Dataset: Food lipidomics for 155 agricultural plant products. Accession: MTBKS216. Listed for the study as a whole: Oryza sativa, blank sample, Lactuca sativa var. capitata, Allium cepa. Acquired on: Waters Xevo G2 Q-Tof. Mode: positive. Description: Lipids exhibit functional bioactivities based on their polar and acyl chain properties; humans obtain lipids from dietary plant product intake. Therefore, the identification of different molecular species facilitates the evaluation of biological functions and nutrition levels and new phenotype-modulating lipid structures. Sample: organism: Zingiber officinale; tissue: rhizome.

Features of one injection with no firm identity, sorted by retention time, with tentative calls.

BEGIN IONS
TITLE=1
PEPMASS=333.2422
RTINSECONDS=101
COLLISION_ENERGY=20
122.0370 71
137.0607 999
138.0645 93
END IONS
[M+H]+ of C21H32O3; a weak lead is 10-Shogaol, CCCCCCCCCC=CC(=O)CCc1ccc(O)c(OC)c1 or something close to it.
Assigned peaks: 137.0607 C8H9O2+
Ranked candidates for C21H32O3 [M+H]+: 10-Shogaol, CCCCCCCCCC=CC(=O)CCc1ccc(O)c(OC)c1 (22%); 1-(4-hydroxy-3-methoxyphenyl)tetradec-3-en-5-one, CCCCCCCCCC(=O)C=CCCc1ccc(O)c(OC)c1 (9%); other (69%)

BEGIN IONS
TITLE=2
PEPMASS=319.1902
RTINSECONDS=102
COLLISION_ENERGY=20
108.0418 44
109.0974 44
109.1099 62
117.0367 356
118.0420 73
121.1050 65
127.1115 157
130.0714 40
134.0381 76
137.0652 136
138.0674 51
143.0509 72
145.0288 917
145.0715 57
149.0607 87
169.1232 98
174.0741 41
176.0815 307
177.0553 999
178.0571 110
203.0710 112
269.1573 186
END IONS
[M+H]+ of C19H26O4; a weak lead is CCCCCCCC(O)=CC(=O)C=Cc1ccc(O)c(OC)c1 or something close to it.
Assigned peaks: 127.1115 C8H15O+; 145.0288 C9H5O2+; 149.0607 C9H9O2+; 169.1232 C10H17O2+; 177.0553 C10H9O3+; 203.0710 C12H11O3+
Ranked candidates for C19H26O4 [M+H]+: CCCCCCCC(O)=CC(=O)C=Cc1ccc(O)c(OC)c1 (44%); other (56%)

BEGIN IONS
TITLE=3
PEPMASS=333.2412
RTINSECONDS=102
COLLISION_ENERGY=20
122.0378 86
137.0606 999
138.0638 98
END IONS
[M+H]+ of C21H32O3; a weak lead is 10-Shogaol, CCCCCCCCCC=CC(=O)CCc1ccc(O)c(OC)c1 or something close to it.
Assigned peaks: 137.0606 C8H9O2+
Ranked candidates for C21H32O3 [M+H]+: 10-Shogaol, CCCCCCCCCC=CC(=O)CCc1ccc(O)c(OC)c1 (22%); 1-(4-hydroxy-3-methoxyphenyl)tetradec-3-en-5-one, CCCCCCCCCC(=O)C=CCCc1ccc(O)c(OC)c1 (9%); other (69%)

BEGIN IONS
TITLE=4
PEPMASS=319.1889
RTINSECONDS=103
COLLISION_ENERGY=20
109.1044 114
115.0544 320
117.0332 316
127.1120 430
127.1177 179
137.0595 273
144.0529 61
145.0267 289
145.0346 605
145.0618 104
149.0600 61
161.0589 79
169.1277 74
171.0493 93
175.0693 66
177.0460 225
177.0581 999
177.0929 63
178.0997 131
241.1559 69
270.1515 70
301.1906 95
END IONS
Tentative composition C19H27O4+. Some main peaks are unassigned, so the spectrum may be mixed.

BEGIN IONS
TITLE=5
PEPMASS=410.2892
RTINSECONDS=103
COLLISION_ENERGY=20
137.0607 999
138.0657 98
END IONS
Tentative composition C23H40NO5+.
Assigned peaks: 137.0607 C8H9O2+

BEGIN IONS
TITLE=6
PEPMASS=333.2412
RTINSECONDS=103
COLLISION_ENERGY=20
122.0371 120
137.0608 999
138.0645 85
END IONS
[M+H]+ of C21H32O3; a weak lead is 10-Shogaol, CCCCCCCCCC=CC(=O)CCc1ccc(O)c(OC)c1 or something close to it.
Assigned peaks: 137.0608 C8H9O2+
Ranked candidates for C21H32O3 [M+H]+: 10-Shogaol, CCCCCCCCCC=CC(=O)CCc1ccc(O)c(OC)c1 (22%); 1-(4-hydroxy-3-methoxyphenyl)tetradec-3-en-5-one, CCCCCCCCCC(=O)C=CCCc1ccc(O)c(OC)c1 (9%); other (69%)

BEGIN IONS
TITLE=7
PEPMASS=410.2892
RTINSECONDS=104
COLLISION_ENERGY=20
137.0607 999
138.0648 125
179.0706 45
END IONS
Tentative composition C23H40NO5+.
Assigned peaks: 137.0607 C8H9O2+; 179.0706 C10H11O3+

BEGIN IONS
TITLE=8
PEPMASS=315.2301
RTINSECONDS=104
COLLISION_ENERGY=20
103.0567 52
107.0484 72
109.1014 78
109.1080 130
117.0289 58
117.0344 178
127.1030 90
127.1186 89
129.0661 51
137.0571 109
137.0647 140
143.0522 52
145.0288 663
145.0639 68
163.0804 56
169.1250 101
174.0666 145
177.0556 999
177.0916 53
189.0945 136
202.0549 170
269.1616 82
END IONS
Ion formula C21H31O2+; adduct and structure open. Another ion of the same compound would help confirm this. Some main peaks are unassigned, so the spectrum may be mixed.

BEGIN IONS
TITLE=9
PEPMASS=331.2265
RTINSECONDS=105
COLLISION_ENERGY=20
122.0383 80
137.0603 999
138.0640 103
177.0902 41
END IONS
Tentative composition C21H31O3+. This scan alone may not settle the call.
Assigned peaks: 137.0603 C8H9O2+; 177.0902 C11H13O2+

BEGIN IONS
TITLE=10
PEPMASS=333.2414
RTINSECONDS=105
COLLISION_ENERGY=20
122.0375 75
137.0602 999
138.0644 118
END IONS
[M+H]+ of C21H32O3; a weak lead is 10-Shogaol, CCCCCCCCCC=CC(=O)CCc1ccc(O)c(OC)c1 or something close to it.
Assigned peaks: 137.0602 C8H9O2+
Ranked candidates for C21H32O3 [M+H]+: 10-Shogaol, CCCCCCCCCC=CC(=O)CCc1ccc(O)c(OC)c1 (22%); 1-(4-hydroxy-3-methoxyphenyl)tetradec-3-en-5-one, CCCCCCCCCC(=O)C=CCCc1ccc(O)c(OC)c1 (9%); other (69%)

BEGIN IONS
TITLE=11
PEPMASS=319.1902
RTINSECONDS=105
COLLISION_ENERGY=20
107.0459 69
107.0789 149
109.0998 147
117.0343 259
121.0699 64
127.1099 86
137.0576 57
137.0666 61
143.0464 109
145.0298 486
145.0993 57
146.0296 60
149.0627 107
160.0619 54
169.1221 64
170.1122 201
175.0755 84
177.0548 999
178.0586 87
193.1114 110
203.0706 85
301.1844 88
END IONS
Tentative composition C19H27O4+. This spectrum alone may not be enough to confirm it.
Assigned peaks: 109.0998 C8H13+; 117.0343 C8H5O+; 145.0298 C9H5O2+; 169.1221 C10H17O2+; 175.0755 C11H11O2+; 177.0548 C10H9O3+; 203.0706 C12H11O3+

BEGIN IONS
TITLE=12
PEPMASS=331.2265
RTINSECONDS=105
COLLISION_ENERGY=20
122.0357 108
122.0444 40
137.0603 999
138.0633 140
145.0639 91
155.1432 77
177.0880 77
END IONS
Tentative composition C21H31O3+. This scan alone may not settle the call.
Assigned peaks: 137.0603 C8H9O2+; 145.0639 C10H9O+; 155.1432 C10H19O+

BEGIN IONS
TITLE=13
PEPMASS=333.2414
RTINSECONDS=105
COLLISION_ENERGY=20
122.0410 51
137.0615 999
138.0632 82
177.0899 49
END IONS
Ion formula C21H33O3+; adduct and structure open. This scan alone may not settle the call. Some main peaks are unassigned, so the spectrum may be mixed.

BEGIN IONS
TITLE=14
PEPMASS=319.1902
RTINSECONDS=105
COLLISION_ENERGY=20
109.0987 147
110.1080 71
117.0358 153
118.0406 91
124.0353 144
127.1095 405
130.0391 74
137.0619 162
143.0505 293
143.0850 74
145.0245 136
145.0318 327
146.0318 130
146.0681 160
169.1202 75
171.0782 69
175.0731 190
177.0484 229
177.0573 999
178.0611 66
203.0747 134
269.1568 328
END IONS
Ion formula C19H27O4+; adduct and structure open. This scan alone may not settle the call. Some main peaks are unassigned, so the spectrum may be mixed.

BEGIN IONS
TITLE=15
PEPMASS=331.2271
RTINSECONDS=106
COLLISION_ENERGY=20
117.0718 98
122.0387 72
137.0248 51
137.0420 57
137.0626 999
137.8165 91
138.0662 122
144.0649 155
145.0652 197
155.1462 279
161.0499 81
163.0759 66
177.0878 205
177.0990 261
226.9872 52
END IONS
Tentative composition C21H31O3+. Some main peaks are unassigned, so the spectrum may be mixed.

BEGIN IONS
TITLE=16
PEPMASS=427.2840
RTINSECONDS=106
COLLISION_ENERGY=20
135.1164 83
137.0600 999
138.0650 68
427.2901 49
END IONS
Tentative composition C27H39O4+. This spectrum alone may not be enough to confirm it.
Assigned peaks: 135.1164 C10H15+; 137.0600 C8H9O2+

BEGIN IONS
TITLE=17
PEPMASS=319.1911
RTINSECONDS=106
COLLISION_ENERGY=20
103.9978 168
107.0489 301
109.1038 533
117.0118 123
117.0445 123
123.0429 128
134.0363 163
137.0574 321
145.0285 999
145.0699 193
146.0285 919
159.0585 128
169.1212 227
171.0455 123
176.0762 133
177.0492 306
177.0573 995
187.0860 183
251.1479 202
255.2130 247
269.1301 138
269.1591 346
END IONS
Ion formula C19H27O4+; adduct and structure open. This scan alone may not settle the call. Some main peaks are unassigned, so the spectrum may be mixed.

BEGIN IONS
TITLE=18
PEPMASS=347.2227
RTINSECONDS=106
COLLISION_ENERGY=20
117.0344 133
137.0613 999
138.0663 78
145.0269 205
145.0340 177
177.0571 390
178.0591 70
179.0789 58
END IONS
[M+H]+ of C21H30O4, probably [10]-Dehydrogingerdione, CCCCCCCCCC(=O)CC(=O)C=Cc1ccc(O)c(OC)c1.
Assigned peaks: 117.0344 C8H5O+; 137.0613 C8H9O2+; 145.0269 C9H5O2+
Ranked candidates for C21H30O4 [M+H]+: [10]-Dehydrogingerdione, CCCCCCCCCC(=O)CC(=O)C=Cc1ccc(O)c(OC)c1 (70%); other (30%)

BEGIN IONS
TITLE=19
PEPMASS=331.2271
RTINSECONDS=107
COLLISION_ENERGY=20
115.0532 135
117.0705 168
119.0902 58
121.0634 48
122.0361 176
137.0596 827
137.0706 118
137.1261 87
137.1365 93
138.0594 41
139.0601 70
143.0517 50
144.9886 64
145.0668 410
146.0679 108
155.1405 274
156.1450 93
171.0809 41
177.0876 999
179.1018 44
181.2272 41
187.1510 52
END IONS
Tentative composition C21H31O3+. This scan alone may not settle the call. Some main peaks are unassigned, so the spectrum may be mixed.

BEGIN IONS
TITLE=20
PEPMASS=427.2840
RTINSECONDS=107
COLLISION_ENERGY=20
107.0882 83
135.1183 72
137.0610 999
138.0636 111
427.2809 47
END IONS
Tentative composition C27H39O4+. This spectrum alone may not be enough to confirm it.
Assigned peaks: 135.1183 C10H15+; 137.0610 C8H9O2+; 427.2809 precursor

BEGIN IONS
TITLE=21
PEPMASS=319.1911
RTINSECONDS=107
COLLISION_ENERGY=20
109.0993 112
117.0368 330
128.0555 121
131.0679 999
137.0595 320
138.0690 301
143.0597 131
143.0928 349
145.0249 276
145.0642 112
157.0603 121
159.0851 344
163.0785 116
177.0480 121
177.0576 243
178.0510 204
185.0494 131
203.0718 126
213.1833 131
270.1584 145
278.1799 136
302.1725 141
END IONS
Ion formula C19H27O4+; adduct and structure open. This scan alone may not settle the call. Some main peaks are unassigned, so the spectrum may be mixed.

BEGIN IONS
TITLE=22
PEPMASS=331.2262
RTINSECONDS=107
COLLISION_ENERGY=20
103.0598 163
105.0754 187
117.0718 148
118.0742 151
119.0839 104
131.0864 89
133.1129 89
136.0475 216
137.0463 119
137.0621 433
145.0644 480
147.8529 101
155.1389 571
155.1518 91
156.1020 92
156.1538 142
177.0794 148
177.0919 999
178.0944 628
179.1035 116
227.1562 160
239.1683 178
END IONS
Tentative composition C21H31O3+. Some main peaks are unassigned, so the spectrum may be mixed.
